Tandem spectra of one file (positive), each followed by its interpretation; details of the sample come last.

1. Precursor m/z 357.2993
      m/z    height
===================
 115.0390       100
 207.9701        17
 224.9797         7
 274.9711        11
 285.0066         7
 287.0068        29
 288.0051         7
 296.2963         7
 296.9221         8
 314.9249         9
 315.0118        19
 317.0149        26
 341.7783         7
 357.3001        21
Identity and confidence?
C21H41O4+; most likely C21H40O4 as [M+H]+. No structure assigned. Retention time: 81.6 min.

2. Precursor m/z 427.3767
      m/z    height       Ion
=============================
  95.0856         6  C7H11+
 101.0598        59 C5H9O2+
 109.1007         4  C8H13+
 111.0441       100 C6H7O2+
 121.0273         4
 121.1010         5  C9H13+
 129.0546        50 C6H9O3+
 147.0651         5 C6H11O4+
 185.1177         9 C10H17O3+
 203.1273         5 C10H19O4+
 224.9747         4
 234.1106         4
 300.9535         6
 312.9225        18
Identity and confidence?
C26H51O4+; most likely C26H50O4 as [M+H]+. No structure assigned. Class: Fatty Acyls. Retention time: 81.6 min.
Possible structures for C26H50O4 [M+H]+ (probability): bis(8-methylnonyl) hexanedioate, CC(C)CCCCCCCOC(=O)CCCCC(=O)OCCCCCCCC(C)C 21%; didecyl hexanedioate, CCCCCCCCCCOC(=O)CCCCC(=O)OCCCCCCCCCC 8%; bis(5-methyl-2-propan-2-ylhexyl) hexanedioate, CC(C)CCC(COC(=O)CCCCC(=O)OCC(CCC(C)C)C(C)C)C(C)C 3%; none of these 68%

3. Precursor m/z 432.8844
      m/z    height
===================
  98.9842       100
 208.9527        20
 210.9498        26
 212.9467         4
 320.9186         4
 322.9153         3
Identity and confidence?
Reads as inorganic or metal-containing ion. Retention time: 81.9 min.

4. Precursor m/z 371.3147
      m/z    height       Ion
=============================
  95.0852         6  C7H11+
 101.0597        44 C5H9O2+
 106.0867         8
 111.0441       100 C6H7O2+
 116.9680        20
 129.0546        97 C6H9O3+
 133.0857        18
 147.0650        17 C6H11O4+
 195.0359        84
 207.9720         8
 268.2639        16
 285.0096        34
 285.9053         6
 355.0701        13
What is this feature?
Tentatively Di(2-ethylhexyl) adipate, CCCCC(CC)COC(=O)CCCCC(=O)OCC(CC)CCCC or a related isomer (C22H42O4, [M+H]+). Class: Fatty Acyls. Retention time: 81.9 min.
Possible structures for C22H42O4 [M+H]+ (probability): Di(2-ethylhexyl) adipate, CCCCC(CC)COC(=O)CCCCC(=O)OCC(CC)CCCC 38%; Dioctyl adipate, CCCCCCCCOC(=O)CCCCC(=O)OCCCCCCCC 5%; none of these 57%

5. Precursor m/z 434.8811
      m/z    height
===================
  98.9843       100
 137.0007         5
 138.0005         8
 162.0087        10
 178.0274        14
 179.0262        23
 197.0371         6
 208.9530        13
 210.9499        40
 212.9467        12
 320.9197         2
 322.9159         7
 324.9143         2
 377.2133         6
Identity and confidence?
Reads as inorganic or metal-containing ion. Retention time: 82.0 min.

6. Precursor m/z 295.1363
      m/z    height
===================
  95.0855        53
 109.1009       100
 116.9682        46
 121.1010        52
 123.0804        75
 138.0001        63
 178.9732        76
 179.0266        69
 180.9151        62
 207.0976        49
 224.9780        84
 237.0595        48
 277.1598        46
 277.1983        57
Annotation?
Small ions: 121.1010 C9H13+, 109.1009 C8H13+, 95.0855 C7H11+. No formula scored well. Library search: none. Retention time: 82.0 min.

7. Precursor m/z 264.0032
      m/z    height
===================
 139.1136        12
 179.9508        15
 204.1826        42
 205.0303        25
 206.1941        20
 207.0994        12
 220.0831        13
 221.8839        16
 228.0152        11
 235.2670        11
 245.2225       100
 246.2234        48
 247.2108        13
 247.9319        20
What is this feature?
Ion formula probably C4H12NO8P2+. Retention time: 82.1 min.

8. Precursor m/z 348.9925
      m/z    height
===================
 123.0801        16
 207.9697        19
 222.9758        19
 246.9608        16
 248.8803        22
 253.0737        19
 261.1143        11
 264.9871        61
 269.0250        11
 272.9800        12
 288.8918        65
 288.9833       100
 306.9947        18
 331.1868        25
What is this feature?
Reads as inorganic or metal-containing ion. Retention time: 82.3 min.

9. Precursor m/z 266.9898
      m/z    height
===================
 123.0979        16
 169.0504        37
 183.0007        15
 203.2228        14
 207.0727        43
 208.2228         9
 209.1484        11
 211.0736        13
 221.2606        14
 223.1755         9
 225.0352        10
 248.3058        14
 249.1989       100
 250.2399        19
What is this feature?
Reads as inorganic or metal-containing ion. This scan alone may not settle the call. Retention time: 82.4 min.

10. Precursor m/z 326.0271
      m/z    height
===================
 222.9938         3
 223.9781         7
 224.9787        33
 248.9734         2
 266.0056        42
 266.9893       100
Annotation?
Reads as inorganic or metal-containing ion. This scan alone may not settle the call. Retention time: 82.5 min.

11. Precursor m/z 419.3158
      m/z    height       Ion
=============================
 109.1013         6  C8H13+
 121.1012         4  C9H13+
 123.1165         5  C9H15+
 135.0806        24 C9H11O+
 149.0234       100 C8H5O3+
 153.8491         4
 178.0978         5
 196.9706         4
 207.9720         9
 222.9760        10
 224.9768         7
 360.8380        33
 401.3599         4
 403.1667         4
Best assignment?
C26H43O4+; most likely C26H42O4 as [M+H]+. No structure assigned. This scan alone may not settle the call. Retention time: 82.5 min.
Possible structures for C26H42O4 [M+H]+ (probability): Diisononyl phthalate, CC(C)CCCCCCOC(=O)c1ccccc1C(=O)OCCCCCCC(C)C 30%; Octyl decyl phthalate, CCCCCCCCCCOC(=O)c1ccccc1C(=O)OCCCCCCCC 3%; none of these 67%

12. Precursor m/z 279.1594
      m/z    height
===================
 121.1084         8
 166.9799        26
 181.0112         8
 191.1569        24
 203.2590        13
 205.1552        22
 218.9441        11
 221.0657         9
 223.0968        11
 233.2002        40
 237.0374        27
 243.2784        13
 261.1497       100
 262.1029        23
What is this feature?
The ion is C16H23O4+. Retention time: 82.5 min.

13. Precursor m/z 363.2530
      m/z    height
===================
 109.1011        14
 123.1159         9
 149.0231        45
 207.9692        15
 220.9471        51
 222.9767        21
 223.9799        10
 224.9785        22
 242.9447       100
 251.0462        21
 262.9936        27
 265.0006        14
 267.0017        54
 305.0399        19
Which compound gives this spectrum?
Ion formula probably C22H35O4+. Much of the strong signal is not assigned to this ion. Retention time: 82.6 min.

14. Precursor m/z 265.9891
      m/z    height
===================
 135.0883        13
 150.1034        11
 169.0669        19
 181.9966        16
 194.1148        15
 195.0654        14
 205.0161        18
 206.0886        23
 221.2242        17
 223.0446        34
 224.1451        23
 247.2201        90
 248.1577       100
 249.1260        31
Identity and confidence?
Reads as inorganic or metal-containing ion. This scan alone may not settle the call. Retention time: 82.7 min.

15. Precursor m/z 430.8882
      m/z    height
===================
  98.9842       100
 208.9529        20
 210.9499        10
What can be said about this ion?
Reads as inorganic or metal-containing ion. Retention time: 82.8 min.

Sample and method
Species: Homo sapiens
MS platform: LTQ Orbitrap Velos
Preparation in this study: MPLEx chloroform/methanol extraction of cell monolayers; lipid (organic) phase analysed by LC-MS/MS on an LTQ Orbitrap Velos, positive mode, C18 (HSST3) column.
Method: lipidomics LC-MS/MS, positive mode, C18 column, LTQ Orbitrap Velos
Time: 48 h
Extract: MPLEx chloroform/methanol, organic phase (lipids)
Material: cultured lung cells, lipid extract
Treatment: pandemic H1N1 influenza virus (Cal04)
Strain: Calu-3
Study: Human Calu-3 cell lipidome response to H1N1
